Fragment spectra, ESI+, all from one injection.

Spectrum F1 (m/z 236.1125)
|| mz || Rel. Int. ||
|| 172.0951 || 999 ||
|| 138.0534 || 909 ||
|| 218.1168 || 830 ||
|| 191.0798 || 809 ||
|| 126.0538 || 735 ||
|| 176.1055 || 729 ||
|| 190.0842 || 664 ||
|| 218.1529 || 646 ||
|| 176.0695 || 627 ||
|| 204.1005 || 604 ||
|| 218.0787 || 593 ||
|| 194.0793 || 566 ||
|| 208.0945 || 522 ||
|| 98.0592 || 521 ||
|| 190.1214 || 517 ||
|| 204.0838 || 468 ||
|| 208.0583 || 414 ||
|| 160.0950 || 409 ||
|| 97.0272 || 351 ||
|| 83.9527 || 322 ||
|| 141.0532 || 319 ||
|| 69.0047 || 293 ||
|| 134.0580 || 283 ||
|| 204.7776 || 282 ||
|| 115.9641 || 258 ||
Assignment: Best ion formula, uncertain: C9H18NO6+. Another ion of the same compound would help confirm this. Observed at 64 s.

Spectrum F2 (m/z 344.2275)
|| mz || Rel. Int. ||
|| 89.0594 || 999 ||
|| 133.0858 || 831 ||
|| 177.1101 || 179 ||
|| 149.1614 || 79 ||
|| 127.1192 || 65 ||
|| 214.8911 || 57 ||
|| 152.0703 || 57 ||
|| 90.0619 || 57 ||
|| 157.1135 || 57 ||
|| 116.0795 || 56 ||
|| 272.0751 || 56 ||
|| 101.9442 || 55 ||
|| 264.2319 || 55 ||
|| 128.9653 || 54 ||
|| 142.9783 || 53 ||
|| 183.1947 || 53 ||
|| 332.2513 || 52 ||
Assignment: [M+NH4]+ of C14H30O8; best candidate, uncertain: heptaethylene glycol, OCCOCCOCCOCCOCCOCCOCCO. Another ion of the same compound would help confirm this. (p = 0.54). Observed at 83 s.
Assigned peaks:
- 89.0594 C4H9O2+
- 133.0858 C6H13O3+
- 152.0703 C8H10NO2+

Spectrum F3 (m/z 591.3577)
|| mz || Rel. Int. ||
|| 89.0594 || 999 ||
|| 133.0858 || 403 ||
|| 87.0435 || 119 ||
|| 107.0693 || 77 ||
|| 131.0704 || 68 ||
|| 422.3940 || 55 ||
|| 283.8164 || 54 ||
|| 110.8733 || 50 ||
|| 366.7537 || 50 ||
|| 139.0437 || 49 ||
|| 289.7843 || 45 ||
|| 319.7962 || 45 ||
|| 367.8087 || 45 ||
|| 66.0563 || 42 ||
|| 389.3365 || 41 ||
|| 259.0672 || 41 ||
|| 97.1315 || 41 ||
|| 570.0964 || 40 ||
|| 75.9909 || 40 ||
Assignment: Tentatively HO-PEG13-OH, OCCOCCOCCOCCOCCOCCOCCOCCOCCOCCOCCOCCOCCO or a related isomer (C26H54O14, [M+H]+). Another ion of the same compound would help confirm this. (p = 0.50). Observed at 432 s.
Assigned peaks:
- 87.0435 C4H7O2+
- 89.0594 C4H9O2+
- 107.0693 C4H11O3+
- 131.0704 C6H11O3+
- 133.0858 C6H13O3+

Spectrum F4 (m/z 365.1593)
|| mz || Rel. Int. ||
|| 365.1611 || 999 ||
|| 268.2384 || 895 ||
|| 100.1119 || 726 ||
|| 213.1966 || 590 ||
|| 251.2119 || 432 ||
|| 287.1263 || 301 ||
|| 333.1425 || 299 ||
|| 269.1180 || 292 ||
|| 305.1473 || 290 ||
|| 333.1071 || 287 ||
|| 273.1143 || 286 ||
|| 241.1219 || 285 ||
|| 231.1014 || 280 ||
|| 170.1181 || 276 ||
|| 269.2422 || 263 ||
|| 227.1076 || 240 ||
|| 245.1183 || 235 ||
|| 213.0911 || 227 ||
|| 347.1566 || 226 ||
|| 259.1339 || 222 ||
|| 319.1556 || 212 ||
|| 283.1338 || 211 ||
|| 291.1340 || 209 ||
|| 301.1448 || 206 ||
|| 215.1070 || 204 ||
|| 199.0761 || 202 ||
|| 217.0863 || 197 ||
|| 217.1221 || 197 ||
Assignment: Best ion formula, uncertain: C19H25O7+. A better scan would help confirm this. Observed at 489 s.

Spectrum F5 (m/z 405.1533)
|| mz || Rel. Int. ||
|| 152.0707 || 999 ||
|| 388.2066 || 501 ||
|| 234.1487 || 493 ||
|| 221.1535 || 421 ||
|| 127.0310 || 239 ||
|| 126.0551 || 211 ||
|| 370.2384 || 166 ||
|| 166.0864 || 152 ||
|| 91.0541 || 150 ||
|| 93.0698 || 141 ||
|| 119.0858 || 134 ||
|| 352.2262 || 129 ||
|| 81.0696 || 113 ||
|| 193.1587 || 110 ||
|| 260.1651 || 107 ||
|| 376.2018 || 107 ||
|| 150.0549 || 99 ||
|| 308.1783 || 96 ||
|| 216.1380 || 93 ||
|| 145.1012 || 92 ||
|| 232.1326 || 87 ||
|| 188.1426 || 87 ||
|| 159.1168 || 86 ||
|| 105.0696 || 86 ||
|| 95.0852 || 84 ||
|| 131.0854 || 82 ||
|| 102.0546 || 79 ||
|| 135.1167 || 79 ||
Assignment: By mass alone: 166.0864 C9H12NO2+, 159.1168 C12H15+, 152.0707 C8H10NO2+, 145.1012 C11H13+, 135.1167 C10H15+, 131.0854 C10H11+, 126.0551 C6H8NO2+, 119.0858 C9H11+, 105.0696 C8H9+, 102.0546 C4H8NO2+, 95.0852 C7H11+, 93.0698 C7H9+, 91.0541 C7H7+, 81.0696 C6H9+. Possible markers: 91.0541 (benzyl or tropylium). Observed at 540 s.

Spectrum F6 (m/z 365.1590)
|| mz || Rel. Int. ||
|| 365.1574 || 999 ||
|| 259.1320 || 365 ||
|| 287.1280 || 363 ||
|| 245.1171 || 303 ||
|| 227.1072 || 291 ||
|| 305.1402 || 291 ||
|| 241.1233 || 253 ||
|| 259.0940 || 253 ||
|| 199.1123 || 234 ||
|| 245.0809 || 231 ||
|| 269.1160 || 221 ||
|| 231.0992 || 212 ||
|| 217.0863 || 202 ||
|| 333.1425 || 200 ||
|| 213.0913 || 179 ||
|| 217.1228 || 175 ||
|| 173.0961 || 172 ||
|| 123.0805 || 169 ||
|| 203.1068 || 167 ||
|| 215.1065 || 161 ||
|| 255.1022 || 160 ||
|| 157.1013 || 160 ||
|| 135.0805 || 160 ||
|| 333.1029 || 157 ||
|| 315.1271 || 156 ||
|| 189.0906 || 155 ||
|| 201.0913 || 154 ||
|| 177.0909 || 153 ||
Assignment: C19H25O7+; most likely C19H24O7 as [M+H]+. No structure assigned. (p = 0.88). Observed at 570 s.
Assigned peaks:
- 123.0805 C8H11O+
- 135.0805 C9H11O+
- 157.1013 C12H13+
- 173.0961 C12H13O+
- 177.0909 C11H13O2+
- 189.0906 C12H13O2+
- 199.1123 C14H15O+
- 201.0913 C13H13O2+
- 203.1068 C13H15O2+
- 213.0913 C14H13O2+
- 215.1065 C14H15O2+
- 217.0863 C13H13O3+
- 217.1228 C14H17O2+
- 227.1072 C15H15O2+
- 245.0809 C14H13O4+
- 245.1171 C15H17O3+
- 259.1320 C16H19O3+
- 269.1160 C17H17O3+ (loss of C2H8O4)
- 287.1280 C17H19O4+ (loss of C2H6O3)
- 365.1574 C19H25O7+ (precursor)

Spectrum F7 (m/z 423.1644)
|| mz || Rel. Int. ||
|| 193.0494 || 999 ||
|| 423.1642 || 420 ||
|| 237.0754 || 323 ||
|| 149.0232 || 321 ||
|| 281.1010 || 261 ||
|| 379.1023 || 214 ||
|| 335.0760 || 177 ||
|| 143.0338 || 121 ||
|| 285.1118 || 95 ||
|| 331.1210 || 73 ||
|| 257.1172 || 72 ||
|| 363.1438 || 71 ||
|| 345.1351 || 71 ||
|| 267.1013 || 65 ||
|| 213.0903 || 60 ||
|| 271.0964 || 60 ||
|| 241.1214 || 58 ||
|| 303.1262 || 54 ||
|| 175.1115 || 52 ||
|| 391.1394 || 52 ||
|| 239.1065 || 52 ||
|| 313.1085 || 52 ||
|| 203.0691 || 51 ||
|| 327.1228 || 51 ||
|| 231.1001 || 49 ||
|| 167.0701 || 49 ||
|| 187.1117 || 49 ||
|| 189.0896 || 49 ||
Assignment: Best ion formula, uncertain: C21H27O9+. (p = 0.88). Observed at 591 s.
Assigned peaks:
- 143.0338 C6H7O4+
- 149.0232 C8H5O3+
- 167.0701 C9H11O3+
- 175.1115 C12H15O+
- 187.1117 C13H15O+
- 193.0494 C10H9O4+
- 203.0691 C12H11O3+
- 213.0903 C14H13O2+
- 237.0754 C12H13O5+
- 239.1065 C16H15O2+
- 241.1214 C16H17O2+
- 257.1172 C16H17O3+
- 271.0964 C16H15O4+
- 281.1010 C14H17O6+
- 285.1118 C17H17O4+
- 327.1228 C19H19O5+ (loss of C2H8O4)
- 335.0760 C16H15O8+ (loss of C5H12O)
- 363.1438 C19H23O7+ (loss of C2H4O2)
- 379.1023 C18H19O9+ (loss of C3H8)
- 423.1642 C21H27O9+ (precursor)

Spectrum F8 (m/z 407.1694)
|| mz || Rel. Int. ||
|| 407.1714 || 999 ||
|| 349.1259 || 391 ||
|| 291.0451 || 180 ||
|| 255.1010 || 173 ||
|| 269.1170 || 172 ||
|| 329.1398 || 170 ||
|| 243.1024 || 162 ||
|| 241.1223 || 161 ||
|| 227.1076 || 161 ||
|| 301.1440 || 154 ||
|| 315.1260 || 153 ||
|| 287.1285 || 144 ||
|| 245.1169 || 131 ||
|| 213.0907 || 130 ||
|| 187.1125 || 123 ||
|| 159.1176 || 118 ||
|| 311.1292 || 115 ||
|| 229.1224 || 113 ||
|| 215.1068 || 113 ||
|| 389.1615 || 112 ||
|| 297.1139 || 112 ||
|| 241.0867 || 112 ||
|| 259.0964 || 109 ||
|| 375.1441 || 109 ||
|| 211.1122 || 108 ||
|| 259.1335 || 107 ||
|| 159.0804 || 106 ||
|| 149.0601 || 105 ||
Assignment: C21H27O8+; most likely C21H26O8 as [M+H]+. No structure assigned. Observed at 634 s.

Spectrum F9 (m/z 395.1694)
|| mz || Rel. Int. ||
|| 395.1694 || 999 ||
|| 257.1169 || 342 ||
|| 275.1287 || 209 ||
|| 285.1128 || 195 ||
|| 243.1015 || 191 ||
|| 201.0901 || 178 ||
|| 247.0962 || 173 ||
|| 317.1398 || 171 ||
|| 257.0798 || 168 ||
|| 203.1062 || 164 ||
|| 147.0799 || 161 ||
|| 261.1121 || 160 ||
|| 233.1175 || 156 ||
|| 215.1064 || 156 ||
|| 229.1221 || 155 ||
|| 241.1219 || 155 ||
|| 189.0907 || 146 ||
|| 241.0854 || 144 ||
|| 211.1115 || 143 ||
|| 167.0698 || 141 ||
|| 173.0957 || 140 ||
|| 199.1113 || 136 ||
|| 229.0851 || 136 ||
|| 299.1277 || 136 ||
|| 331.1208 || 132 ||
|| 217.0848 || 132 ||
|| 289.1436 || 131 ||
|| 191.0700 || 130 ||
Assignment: Best ion formula, uncertain: C20H27O8+. (p = 0.87). Observed at 635 s.
Assigned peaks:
- 147.0799 C10H11O+
- 167.0698 C9H11O3+
- 173.0957 C12H13O+
- 189.0907 C12H13O2+
- 191.0700 C11H11O3+
- 199.1113 C14H15O+
- 201.0901 C13H13O2+
- 203.1062 C13H15O2+
- 211.1115 C15H15O+
- 215.1064 C14H15O2+
- 217.0848 C13H13O3+
- 229.0851 C14H13O3+
- 229.1221 C15H17O2+
- 233.1175 C14H17O3+
- 241.1219 C16H17O2+
- 243.1015 C15H15O3+
- 247.0962 C14H15O4+
- 257.1169 C16H17O3+
- 261.1121 C15H17O4+
- 289.1436 C17H21O4+
- 299.1277 C18H19O4+ (loss of C2H8O4)
- 395.1694 C20H27O8+ (precursor)

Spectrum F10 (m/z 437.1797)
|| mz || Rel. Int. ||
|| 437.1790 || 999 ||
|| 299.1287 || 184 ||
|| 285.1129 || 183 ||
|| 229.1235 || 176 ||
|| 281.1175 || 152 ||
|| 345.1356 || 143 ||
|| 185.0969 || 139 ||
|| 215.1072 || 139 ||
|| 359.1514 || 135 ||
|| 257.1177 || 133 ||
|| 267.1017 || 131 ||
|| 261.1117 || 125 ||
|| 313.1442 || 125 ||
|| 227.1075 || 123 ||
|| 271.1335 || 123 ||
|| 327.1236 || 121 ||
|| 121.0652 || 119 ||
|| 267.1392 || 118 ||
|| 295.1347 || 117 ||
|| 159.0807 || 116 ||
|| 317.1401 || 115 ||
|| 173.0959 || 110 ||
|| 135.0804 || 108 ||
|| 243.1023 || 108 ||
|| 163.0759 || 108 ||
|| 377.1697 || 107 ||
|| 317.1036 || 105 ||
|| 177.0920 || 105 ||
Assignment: Best ion formula, uncertain: C22H29O9+. Another ion of the same compound would help confirm this. Observed at 662 s.

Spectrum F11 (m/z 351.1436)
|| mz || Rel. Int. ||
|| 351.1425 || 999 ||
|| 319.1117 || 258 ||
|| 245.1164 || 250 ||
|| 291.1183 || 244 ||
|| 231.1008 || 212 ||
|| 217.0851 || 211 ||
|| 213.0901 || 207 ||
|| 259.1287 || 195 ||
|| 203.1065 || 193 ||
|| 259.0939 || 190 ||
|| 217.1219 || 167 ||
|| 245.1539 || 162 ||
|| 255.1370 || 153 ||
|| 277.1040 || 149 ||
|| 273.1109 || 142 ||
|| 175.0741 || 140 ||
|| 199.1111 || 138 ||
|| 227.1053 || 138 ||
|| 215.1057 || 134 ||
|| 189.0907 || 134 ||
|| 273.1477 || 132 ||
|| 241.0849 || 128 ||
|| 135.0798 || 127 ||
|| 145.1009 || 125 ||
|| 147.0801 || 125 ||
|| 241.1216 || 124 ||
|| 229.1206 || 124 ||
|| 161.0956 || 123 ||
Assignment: C18H23O7+; most likely C18H22O7 as [M+H]+. No structure assigned. (p = 0.83). Observed at 663 s.
Assigned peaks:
- 135.0798 C9H11O+
- 145.1009 C11H13+
- 147.0801 C10H11O+
- 161.0956 C11H13O+
- 175.0741 C11H11O2+
- 189.0907 C12H13O2+
- 199.1111 C14H15O+
- 203.1065 C13H15O2+
- 213.0901 C14H13O2+
- 215.1057 C14H15O2+
- 217.0851 C13H13O3+
- 217.1219 C14H17O2+
- 227.1053 C15H15O2+
- 231.1008 C14H15O3+
- 241.0849 C15H13O3+
- 241.1216 C16H17O2+
- 245.1164 C15H17O3+
- 245.1539 C16H21O2+
- 255.1370 C17H19O2+ (loss of CH4O5)
- 273.1109 C16H17O4+ (loss of C2H6O3)
- 273.1477 C17H21O3+ (loss of CH2O4)
- 351.1425 C18H23O7+ (precursor)

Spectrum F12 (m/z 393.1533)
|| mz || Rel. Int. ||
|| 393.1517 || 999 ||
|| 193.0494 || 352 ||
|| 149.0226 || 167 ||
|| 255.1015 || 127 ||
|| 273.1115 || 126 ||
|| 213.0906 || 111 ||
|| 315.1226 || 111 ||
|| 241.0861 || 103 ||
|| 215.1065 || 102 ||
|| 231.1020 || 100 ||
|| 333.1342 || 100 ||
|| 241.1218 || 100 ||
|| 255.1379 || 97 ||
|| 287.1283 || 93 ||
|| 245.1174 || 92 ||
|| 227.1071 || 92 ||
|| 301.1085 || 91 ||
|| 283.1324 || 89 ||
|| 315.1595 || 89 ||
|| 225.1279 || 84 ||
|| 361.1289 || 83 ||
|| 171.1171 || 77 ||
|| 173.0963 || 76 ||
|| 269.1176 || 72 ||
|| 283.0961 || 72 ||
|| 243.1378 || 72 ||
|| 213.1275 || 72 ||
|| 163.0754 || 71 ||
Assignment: Mass differences fit C6H12O6 to 213.0906. By mass alone: 149.0226 C8H5O3+. Possible markers: 149.0226 (phthalate). Observed at 669 s.

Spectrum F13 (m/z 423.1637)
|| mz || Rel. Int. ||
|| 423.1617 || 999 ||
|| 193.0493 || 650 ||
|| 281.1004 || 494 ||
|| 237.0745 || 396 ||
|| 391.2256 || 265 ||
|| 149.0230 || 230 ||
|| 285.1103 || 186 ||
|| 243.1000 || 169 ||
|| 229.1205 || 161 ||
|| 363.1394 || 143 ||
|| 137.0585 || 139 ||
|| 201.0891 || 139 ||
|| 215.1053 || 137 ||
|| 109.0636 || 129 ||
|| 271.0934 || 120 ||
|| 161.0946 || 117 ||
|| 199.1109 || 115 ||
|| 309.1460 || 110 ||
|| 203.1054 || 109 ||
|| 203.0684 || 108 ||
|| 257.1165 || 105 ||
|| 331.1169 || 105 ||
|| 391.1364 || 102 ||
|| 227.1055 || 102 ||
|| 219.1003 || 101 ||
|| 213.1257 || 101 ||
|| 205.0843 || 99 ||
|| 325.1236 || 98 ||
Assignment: Mass differences fit CH4O to 391.1364, C6H12O6 to 243.1000. Observed at 677 s.

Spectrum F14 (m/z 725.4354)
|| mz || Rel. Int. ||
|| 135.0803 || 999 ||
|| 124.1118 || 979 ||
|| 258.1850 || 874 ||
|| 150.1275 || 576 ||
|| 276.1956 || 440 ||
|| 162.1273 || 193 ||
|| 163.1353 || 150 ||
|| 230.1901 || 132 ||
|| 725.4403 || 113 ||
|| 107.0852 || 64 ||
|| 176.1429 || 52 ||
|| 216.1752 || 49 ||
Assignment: By mass alone: 162.1273 C11H16N+, 150.1275 C10H16N+, 135.0803 C9H11O+, 124.1118 C8H14N+, 107.0852 C8H11+. Tentative formulas, best first: C41H61N2O9+ (score 0.09, explains 88%). Observed at 703 s.

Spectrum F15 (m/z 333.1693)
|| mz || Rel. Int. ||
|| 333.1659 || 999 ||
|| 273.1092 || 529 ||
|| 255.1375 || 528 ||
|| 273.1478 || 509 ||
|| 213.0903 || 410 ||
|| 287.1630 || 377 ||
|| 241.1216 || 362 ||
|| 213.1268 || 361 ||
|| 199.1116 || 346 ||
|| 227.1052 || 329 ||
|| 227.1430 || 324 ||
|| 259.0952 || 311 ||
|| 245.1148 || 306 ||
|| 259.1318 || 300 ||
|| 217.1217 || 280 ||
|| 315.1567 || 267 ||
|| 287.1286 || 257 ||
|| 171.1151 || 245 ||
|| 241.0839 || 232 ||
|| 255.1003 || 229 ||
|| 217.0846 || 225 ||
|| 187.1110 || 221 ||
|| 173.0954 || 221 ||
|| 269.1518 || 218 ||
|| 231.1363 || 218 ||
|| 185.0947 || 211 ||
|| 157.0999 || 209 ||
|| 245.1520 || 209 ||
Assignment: Composition C19H25O5+; not identified further. (p = 1.00). Observed at 709 s.
Assigned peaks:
- 173.0954 C12H13O+
- 187.1110 C13H15O+
- 199.1116 C14H15O+
- 213.0903 C14H13O2+
- 213.1268 C15H17O+
- 217.0846 C13H13O3+
- 217.1217 C14H17O2+
- 227.1430 C16H19O+
- 241.1216 C16H17O2+ (loss of C3H8O3)
- 255.1003 C16H15O3+ (loss of C3H10O2)
- 255.1375 C17H19O2+ (loss of C2H6O3)
- 259.0952 C15H15O4+ (loss of C4H10O)
- 259.1318 C16H19O3+ (loss of C3H6O2)
- 273.1478 C17H21O3+ (loss of C2H4O2)
- 287.1630 C18H23O3+ (loss of CH2O2)
- 333.1659 C19H25O5+ (precursor)

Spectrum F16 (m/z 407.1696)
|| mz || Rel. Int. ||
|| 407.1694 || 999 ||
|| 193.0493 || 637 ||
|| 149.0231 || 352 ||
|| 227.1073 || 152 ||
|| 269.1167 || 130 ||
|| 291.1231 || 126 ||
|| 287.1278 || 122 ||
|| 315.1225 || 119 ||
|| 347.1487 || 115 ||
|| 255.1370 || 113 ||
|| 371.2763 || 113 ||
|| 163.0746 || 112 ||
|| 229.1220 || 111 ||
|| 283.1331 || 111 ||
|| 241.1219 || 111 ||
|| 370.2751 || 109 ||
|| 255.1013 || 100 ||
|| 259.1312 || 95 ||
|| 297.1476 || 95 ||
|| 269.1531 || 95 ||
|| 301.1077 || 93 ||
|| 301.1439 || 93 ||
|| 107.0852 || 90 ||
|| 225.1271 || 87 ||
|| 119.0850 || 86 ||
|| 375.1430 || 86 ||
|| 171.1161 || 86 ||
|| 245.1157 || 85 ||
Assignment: C21H27O8+; most likely C21H26O8 as [M+H]+. No structure assigned. (p = 0.79). Observed at 719 s.
Assigned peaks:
- 107.0852 C8H11+
- 119.0850 C9H11+
- 149.0231 C8H5O3+
- 163.0746 C10H11O2+
- 171.1161 C13H15+
- 193.0493 C10H9O4+
- 225.1271 C16H17O+
- 229.1220 C15H17O2+
- 241.1219 C16H17O2+
- 255.1013 C16H15O3+
- 255.1370 C17H19O2+
- 269.1167 C17H17O3+
- 269.1531 C18H21O2+
- 283.1331 C18H19O3+
- 287.1278 C17H19O4+
- 291.1231 C16H19O5+
- 297.1476 C19H21O3+
- 315.1225 C18H19O5+ (loss of C3H8O3)
- 347.1487 C19H23O6+ (loss of C2H4O2)
- 375.1430 C20H23O7+ (loss of CH4O)
- 407.1694 C21H27O8+ (precursor)
Chance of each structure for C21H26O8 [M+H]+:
- Ailantinol A, COC(=O)C(C)C1CC(=O)OC2CC3C(C)=CC(=O)C(O)C3(C)C3C(=O)OCC213 21%
- not listed 79%

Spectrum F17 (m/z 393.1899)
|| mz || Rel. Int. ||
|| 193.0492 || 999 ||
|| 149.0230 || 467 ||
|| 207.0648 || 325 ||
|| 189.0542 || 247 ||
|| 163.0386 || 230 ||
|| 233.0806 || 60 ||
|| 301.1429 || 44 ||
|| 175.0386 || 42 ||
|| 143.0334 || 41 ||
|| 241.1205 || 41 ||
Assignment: Best ion formula, uncertain: C21H29O7+. (p = 0.65). Observed at 729 s.
Assigned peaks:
- 143.0334 C6H7O4+
- 149.0230 C8H5O3+
- 163.0386 C9H7O3+
- 175.0386 C10H7O3+
- 189.0542 C11H9O3+
- 193.0492 C10H9O4+
- 207.0648 C11H11O4+
- 233.0806 C13H13O4+
- 301.1429 C18H21O4+ (loss of C3H8O3)

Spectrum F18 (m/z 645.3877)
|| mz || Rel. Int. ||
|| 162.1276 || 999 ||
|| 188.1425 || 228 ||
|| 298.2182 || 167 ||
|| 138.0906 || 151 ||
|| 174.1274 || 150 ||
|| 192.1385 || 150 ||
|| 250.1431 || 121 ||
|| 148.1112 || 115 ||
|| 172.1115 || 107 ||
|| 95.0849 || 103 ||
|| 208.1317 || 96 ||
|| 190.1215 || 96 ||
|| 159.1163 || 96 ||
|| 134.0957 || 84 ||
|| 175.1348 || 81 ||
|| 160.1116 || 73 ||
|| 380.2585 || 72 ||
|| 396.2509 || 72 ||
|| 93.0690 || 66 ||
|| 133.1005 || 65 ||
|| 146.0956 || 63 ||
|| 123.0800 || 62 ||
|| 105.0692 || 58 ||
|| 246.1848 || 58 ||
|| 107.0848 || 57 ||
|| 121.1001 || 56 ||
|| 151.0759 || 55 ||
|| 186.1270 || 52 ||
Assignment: By mass alone: 174.1274 C12H16N+, 172.1115 C12H14N+, 162.1276 C11H16N+, 160.1116 C11H14N+, 159.1163 C12H15+, 138.0906 C8H12NO+, 134.0957 C9H12N+, 133.1005 C10H13+, 123.0800 C8H11O+, 105.0692 C8H9+, 95.0849 C7H11+. Observed at 771 s.

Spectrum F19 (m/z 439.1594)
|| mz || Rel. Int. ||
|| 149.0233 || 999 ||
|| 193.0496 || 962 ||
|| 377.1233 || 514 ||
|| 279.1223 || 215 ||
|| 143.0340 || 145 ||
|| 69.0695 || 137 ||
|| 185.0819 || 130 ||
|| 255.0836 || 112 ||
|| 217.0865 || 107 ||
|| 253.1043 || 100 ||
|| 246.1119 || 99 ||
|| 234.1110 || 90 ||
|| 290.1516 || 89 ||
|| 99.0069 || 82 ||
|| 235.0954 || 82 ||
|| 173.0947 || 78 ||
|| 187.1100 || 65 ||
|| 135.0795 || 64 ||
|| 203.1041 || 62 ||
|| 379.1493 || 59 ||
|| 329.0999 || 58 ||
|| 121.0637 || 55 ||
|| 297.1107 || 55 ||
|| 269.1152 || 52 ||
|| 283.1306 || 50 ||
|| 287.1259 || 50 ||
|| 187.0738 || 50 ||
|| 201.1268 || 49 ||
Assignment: C21H27O10+; most likely C21H26O10 as [M+H]+. No structure assigned. (p = 0.89). Observed at 778 s.
Assigned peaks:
- 69.0695 C5H9+
- 99.0069 C4H3O3+
- 121.0637 C8H9O+
- 135.0795 C9H11O+
- 143.0340 C6H7O4+
- 149.0233 C8H5O3+
- 193.0496 C10H9O4+
- 201.1268 C14H17O+
- 217.0865 C13H13O3+
- 235.0954 C13H15O4+
- 279.1223 C15H19O5+
- 297.1107 C18H17O4+
- 377.1233 C19H21O8+ (loss of C2H6O2)

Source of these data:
Source given for the study: environmental samples
Instrument: Q Exactive
Preparation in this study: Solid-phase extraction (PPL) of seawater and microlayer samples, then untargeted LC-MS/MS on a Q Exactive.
Extract: solid-phase extraction (PPL)
Material: dissolved organic matter
Setting: seaspray mesocosm
Dataset: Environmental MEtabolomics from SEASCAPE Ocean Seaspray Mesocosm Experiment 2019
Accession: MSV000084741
